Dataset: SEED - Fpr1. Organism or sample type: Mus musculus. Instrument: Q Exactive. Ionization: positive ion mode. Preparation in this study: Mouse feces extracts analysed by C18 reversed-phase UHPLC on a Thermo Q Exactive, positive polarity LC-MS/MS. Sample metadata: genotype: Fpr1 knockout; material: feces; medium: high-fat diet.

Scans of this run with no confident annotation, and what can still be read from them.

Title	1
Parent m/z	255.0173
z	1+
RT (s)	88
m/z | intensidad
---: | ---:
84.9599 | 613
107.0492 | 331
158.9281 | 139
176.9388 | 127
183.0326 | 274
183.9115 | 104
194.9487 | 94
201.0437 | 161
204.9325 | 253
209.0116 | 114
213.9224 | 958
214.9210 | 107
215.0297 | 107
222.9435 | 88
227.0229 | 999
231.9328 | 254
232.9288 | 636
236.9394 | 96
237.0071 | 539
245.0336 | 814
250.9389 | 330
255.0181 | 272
Likely calcium adduct ion: CaC6H14NO5Cl+. (p = 0.63)

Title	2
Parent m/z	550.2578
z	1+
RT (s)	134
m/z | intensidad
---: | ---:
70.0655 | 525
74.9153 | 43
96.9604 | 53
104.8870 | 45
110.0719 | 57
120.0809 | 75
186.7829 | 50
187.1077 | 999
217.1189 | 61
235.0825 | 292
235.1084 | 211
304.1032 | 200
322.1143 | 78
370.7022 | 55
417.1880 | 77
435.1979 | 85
By mass alone: 120.0809 C8H10N+, 70.0655 C4H8N+. Commonly read as 70.0655 (proline immonium), though other structures fit. No confident formula. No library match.

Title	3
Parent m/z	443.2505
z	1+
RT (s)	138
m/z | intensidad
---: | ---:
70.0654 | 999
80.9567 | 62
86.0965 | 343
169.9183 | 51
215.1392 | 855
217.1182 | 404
Best ion formula, uncertain: C20H35N4O7+. Another ion of the same compound would help confirm this. (p = 0.76).
Fragment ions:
  70.0654: C4H8N+
  86.0965: C5H12N+
  215.1392: C10H19N2O3+
  217.1182: C9H17N2O4+

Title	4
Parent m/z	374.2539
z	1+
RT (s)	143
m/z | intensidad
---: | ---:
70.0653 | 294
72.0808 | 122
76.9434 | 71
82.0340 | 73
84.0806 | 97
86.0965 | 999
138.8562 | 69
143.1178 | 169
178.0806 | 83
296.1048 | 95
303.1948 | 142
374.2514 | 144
By mass alone: 143.1178 C7H15N2O+, 86.0965 C5H12N+, 84.0806 C5H10N+, 72.0808 C4H10N+, 70.0653 C4H8N+. Commonly read as 86.0965 (leucine or isoleucine immonium), 70.0653 (proline immonium), though other structures fit. Candidate ion formulas, none certain: C19H36NO6+, score 0.49. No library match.

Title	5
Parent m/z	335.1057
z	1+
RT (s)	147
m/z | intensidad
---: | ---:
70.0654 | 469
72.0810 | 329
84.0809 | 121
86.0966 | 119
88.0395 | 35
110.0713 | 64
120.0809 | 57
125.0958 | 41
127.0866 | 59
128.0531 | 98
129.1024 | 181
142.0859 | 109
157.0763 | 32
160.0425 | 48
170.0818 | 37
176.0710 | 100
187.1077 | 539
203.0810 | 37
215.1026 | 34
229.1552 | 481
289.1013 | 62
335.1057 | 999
Best ion formula, uncertain: C16H19N2O4S+. (p = 0.71).
Fragment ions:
  70.0654: C4H8N+
  72.0810: C4H10N+
  84.0809: C5H10N+
  86.0966: C5H12N+
  88.0395: C3H6NO2+
  120.0809: C8H10N+
  125.0958: C8H13O+
  127.0866: C6H11N2O+
  128.0531: C6H10NS+
  129.1024: C6H13N2O+
  142.0859: C7H12NO2+
  157.0763: C10H9N2+
  160.0425: C6H10NO2S+
  170.0818: C8H12NO3+
  176.0710: C10H10NO2+
  187.1077: C8H15N2O3+
  203.0810: C11H11N2O2+
  215.1026: C9H15N2O4+
  289.1013: C15H17N2O2S+ (CH2O2 lost)
  335.1057: C16H19N2O4S+ (precursor)
Possible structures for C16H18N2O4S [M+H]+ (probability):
  Penicillin G, CC1(C)SC2C(NC(=O)Cc3ccccc3)C(=O)N2C1C(=O)O, p=11%
  something else, p=89%

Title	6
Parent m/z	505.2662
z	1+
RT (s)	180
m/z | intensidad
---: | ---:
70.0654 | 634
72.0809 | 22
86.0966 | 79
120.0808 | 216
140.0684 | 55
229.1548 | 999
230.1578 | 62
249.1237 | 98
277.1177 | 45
Likely formula C25H36N4O7 ([M+H]+, ion C25H37N4O7+). (p = 0.79).
Fragment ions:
  70.0654: C4H8N+
  86.0966: C5H12N+
  120.0808: C8H10N+
  229.1548: C11H21N2O3+
  249.1237: C13H17N2O3+
  277.1177: C14H17N2O4+

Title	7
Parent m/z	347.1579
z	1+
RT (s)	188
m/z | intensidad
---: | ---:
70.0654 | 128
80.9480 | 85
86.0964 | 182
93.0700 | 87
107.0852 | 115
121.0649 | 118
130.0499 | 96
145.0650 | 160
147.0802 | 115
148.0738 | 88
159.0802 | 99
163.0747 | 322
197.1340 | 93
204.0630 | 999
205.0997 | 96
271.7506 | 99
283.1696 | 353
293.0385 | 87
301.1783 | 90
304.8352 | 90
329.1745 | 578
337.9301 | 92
By mass alone: 130.0499 C5H8NO3+, 121.0649 C8H9O+, 107.0852 C8H11+, 93.0700 C7H9+, 86.0964 C5H12N+, 70.0654 C4H8N+. Commonly read as 86.0964 (leucine or isoleucine immonium), though other structures fit. No confident formula. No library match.

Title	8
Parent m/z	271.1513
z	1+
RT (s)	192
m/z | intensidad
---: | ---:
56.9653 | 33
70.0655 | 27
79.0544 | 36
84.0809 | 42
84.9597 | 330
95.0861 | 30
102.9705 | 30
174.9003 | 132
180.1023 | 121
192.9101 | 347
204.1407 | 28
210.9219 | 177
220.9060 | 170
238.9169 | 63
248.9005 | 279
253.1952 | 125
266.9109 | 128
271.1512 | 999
Likely inorganic or metal-containing ion. (p = 0.80)

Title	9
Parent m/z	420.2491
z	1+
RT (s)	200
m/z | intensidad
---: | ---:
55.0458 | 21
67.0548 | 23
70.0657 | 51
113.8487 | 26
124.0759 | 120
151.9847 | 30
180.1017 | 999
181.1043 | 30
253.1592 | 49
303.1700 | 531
Candidate ion formulas, none certain: C22H34N3O5+, score 0.76. Top candidate: [M+H]+ of C22H33N3O5. Under C22H34N3O5+: assigned ions: 303.1700 C17H23N2O3+, 253.1592 C18H21O+, 180.1017 C10H14NO2+, 124.0759 C7H10NO+, 70.0657 C4H8N+. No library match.

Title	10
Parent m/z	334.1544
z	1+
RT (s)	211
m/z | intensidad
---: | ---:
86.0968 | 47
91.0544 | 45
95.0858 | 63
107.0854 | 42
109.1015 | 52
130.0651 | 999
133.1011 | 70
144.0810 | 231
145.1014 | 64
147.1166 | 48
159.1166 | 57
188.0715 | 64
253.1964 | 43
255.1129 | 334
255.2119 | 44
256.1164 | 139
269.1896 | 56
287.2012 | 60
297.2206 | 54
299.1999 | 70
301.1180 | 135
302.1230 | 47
Tentatively O=C(O)C(Cc1c[nH]c2ccccc12)NCc1c[nH]c2ccccc12 or a related isomer (C20H19N3O2, [M+H]+). (p = 0.56).
Fragment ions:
  86.0968: C5H12N+
  91.0544: C7H7+
  95.0858: C7H11+
  107.0854: C8H11+
  109.1015: C8H13+
  130.0651: C9H8N+
  133.1011: C10H13+
  144.0810: C10H10N+
  145.1014: C11H13+
  147.1166: C11H15+
  159.1166: C12H15+
  188.0715: C11H10NO2+
  255.1129: C15H15N2O2+ (C5H5N lost)

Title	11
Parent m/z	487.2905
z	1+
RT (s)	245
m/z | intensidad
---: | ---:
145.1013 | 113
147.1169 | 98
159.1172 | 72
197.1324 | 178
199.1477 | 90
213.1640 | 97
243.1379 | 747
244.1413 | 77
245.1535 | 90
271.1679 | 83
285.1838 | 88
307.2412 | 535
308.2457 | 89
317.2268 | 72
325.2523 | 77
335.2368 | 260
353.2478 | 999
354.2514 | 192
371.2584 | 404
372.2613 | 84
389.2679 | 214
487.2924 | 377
By mass alone: 159.1172 C12H15+, 147.1169 C11H15+, 145.1013 C11H13+. No confident formula. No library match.

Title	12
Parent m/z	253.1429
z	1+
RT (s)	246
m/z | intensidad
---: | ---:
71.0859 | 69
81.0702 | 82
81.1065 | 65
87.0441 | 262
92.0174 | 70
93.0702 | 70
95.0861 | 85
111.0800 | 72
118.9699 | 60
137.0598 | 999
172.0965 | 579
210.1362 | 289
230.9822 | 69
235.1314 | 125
Likely formula C14H20O4 ([M+H]+, ion C14H21O4+). (p = 0.89).
Fragment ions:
  71.0859: C5H11+
  81.0702: C6H9+
  87.0441: C4H7O2+
  93.0702: C7H9+
  95.0861: C7H11+
  111.0800: C7H11O+
  137.0598: C8H9O2+

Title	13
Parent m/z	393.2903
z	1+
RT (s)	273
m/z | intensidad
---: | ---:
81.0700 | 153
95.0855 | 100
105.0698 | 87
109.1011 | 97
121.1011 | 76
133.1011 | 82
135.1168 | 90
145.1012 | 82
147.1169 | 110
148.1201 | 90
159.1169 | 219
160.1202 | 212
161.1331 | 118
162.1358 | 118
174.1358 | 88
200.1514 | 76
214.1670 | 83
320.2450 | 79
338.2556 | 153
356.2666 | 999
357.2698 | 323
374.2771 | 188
Best ion formula, uncertain: C24H39O4+. What was isolated is the M+2 isotope of that ion.

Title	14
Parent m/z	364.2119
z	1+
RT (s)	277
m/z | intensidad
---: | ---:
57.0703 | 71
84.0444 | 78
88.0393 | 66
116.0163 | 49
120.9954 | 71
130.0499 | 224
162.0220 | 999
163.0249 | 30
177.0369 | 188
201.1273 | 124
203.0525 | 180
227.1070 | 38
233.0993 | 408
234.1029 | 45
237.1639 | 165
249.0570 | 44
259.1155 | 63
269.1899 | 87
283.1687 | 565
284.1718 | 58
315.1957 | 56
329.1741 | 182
The ion is C20H30NO5+. This scan alone may not settle the call. Much of the strong signal is not assigned to this ion.

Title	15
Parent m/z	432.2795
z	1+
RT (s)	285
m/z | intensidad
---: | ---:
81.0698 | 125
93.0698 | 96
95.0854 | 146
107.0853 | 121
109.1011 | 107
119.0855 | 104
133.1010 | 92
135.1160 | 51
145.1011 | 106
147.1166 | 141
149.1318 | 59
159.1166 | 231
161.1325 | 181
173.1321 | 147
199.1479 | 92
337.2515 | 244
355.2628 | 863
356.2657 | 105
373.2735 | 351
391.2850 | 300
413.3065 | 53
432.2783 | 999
The ion is C24H40NaO5+. What was isolated is the M+1 isotope of that ion. (p = 0.94)

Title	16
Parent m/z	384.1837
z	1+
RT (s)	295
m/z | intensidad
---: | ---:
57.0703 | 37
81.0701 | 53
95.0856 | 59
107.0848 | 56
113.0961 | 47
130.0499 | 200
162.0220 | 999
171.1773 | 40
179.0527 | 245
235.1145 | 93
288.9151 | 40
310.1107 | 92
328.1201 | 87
Likely formula C19H29NO5S ([M+H]+, ion C19H30NO5S+). Class: Carboxylic acids and derivatives. (p = 0.81).
Fragment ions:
  81.0701: C6H9+
  95.0856: C7H11+
  107.0848: C8H11+
  113.0961: C7H13O+
  130.0499: C5H8NO3+
  162.0220: C5H8NO3S+
  179.0527: C10H11OS+
  235.1145: C14H19OS+
  310.1107: C15H20NO4S+ (C4H10O lost)
  328.1201: C15H22NO5S+ (C4H8 lost)

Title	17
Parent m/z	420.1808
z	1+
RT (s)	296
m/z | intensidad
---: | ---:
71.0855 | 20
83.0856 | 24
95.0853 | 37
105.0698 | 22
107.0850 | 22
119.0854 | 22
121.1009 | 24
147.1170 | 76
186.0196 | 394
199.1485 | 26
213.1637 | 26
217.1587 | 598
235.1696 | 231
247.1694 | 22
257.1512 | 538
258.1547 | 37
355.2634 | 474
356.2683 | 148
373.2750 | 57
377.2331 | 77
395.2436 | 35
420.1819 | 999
Likely formula C20H31NO5S ([M+Na]+, ion C20H31NNaO5S+). (p = 0.71).
Fragment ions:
  83.0856: C6H11+
  95.0853: C7H11+
  121.1009: C9H13+
  147.1170: C11H15+
  186.0196: C5H9NNaO3S+
  199.1485: C15H19+
  213.1637: C16H21+
  217.1587: C15H21O+
  235.1696: C15H23O2+
  257.1512: C15H22NaO2+
  420.1819: C20H31NNaO5S+ (precursor)

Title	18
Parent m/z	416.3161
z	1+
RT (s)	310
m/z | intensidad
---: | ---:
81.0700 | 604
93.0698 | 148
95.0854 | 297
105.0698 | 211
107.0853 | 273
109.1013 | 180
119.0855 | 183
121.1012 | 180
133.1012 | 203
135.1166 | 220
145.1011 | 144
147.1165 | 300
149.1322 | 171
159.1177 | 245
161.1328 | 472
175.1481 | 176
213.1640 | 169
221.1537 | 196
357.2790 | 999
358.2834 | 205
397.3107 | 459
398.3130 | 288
The ion is C26H42NO3+. Class: Steroids and steroid derivatives. This scan alone may not settle the call. (p = 0.93).
Fragment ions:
  81.0700: C6H9+
  93.0698: C7H9+
  95.0854: C7H11+
  105.0698: C8H9+
  107.0853: C8H11+
  109.1013: C8H13+
  119.0855: C9H11+
  121.1012: C9H13+
  133.1012: C10H13+
  135.1166: C10H15+
  145.1011: C11H13+
  147.1165: C11H15+
  149.1322: C11H17+
  159.1177: C12H15+
  161.1328: C12H17+
  175.1481: C13H19+
  213.1640: C16H21+
  221.1537: C14H21O2+
  357.2790: C24H37O2+ (C2H5NO lost)

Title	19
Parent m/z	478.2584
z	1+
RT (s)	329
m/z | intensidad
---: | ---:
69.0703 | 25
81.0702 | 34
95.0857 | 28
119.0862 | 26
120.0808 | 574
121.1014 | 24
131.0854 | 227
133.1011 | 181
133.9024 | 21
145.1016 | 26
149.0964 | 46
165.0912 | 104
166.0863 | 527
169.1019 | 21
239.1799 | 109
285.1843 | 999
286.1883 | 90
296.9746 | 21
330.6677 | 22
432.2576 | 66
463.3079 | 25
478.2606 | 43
Likely formula C29H35NO5 ([M+H]+, ion C29H36NO5+). (p = 0.84).
Fragment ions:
  120.0808: C8H10N+
  131.0854: C10H11+
  133.1011: C10H13+
  149.0964: C10H13O+
  165.0912: C10H13O2+
  166.0863: C9H12NO2+
  239.1799: C18H23+
  285.1843: C19H25O2+
  478.2606: C29H36NO5+ (precursor)

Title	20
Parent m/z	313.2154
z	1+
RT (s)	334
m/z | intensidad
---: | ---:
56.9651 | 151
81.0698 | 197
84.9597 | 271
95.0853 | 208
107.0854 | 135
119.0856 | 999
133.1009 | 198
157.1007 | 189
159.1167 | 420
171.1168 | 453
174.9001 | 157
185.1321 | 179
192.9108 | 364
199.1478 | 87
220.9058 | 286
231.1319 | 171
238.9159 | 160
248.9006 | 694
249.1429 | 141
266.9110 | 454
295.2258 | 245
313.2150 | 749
By mass alone: 171.1168 C13H15+, 159.1167 C12H15+, 157.1007 C12H13+, 133.1009 C10H13+, 119.0856 C9H11+, 107.0854 C8H11+, 95.0853 C7H11+, 81.0698 C6H9+. No confident formula. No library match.

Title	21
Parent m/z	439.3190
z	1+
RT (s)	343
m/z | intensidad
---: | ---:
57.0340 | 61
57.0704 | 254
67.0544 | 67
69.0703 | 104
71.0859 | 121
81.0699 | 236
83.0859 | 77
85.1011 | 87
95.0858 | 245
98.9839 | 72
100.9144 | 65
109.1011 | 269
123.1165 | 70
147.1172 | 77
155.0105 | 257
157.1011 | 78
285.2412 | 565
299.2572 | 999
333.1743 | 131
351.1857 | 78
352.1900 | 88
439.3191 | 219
Best ion formula, uncertain: C29H43O3+. This scan alone may not settle the call. (p = 0.83).
Fragment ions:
  57.0340: C3H5O+
  57.0704: C4H9+
  67.0544: C5H7+
  69.0703: C5H9+
  71.0859: C5H11+
  81.0699: C6H9+
  83.0859: C6H11+
  85.1011: C6H13+
  95.0858: C7H11+
  109.1011: C8H13+
  123.1165: C9H15+
  147.1172: C11H15+
  157.1011: C12H13+
  299.2572: C18H35O3+
  439.3191: C29H43O3+ (precursor)

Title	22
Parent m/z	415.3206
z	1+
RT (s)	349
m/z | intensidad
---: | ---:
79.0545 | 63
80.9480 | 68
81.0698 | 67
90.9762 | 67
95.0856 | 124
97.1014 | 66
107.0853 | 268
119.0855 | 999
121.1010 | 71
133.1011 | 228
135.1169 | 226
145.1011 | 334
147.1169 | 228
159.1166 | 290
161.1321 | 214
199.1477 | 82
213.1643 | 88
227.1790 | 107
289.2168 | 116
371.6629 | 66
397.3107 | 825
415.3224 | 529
The ion is C27H43O3+. This scan alone may not settle the call. (p = 0.97).
Fragment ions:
  79.0545: C6H7+
  81.0698: C6H9+
  95.0856: C7H11+
  97.1014: C7H13+
  107.0853: C8H11+
  119.0855: C9H11+
  121.1010: C9H13+
  133.1011: C10H13+
  135.1169: C10H15+
  145.1011: C11H13+
  147.1169: C11H15+
  159.1166: C12H15+
  161.1321: C12H17+
  199.1477: C15H19+
  213.1643: C16H21+
  227.1790: C17H23+
  289.2168: C19H29O2+
  397.3107: C27H41O2+ (H2O lost)
  415.3224: C27H43O3+ (precursor)

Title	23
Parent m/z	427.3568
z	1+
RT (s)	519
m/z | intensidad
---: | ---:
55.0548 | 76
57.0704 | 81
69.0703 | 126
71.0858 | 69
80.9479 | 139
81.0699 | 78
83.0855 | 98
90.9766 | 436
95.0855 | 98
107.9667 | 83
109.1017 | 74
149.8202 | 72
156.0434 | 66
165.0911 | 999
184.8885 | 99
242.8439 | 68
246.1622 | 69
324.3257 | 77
Likely formula C29H46O2 ([M+H]+, ion C29H47O2+). Class: Prenol lipids. (p = 0.80).
Fragment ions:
  55.0548: C4H7+
  57.0704: C4H9+
  69.0703: C5H9+
  71.0858: C5H11+
  81.0699: C6H9+
  83.0855: C6H11+
  95.0855: C7H11+
  109.1017: C8H13+
  165.0911: C10H13O2+
Possible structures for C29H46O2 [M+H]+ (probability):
  CC(C)=CCCC(C)=CCCC(C)CCCC1(C)CCc2c(C)c(O)c(C)c(C)c2O1, p=19%
  CC(C)=CCCC(C)CCCC(C)=CCCC1(C)CCc2c(C)c(O)c(C)c(C)c2O1 (in silico), p=8%
  CC(=O)C1CC2C(CCC3(C)C(C(C)CCCC(C)C)CCC23)C2(C)CCC(=O)C=C12, p=4%
  something else, p=69%

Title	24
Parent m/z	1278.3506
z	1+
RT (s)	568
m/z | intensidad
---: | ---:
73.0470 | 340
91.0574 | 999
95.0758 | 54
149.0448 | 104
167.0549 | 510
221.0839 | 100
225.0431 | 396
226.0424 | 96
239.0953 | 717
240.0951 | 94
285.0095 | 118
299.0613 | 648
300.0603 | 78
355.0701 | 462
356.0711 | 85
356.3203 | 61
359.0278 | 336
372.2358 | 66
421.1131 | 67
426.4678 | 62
Likely siloxane background ion. (p = 0.95)
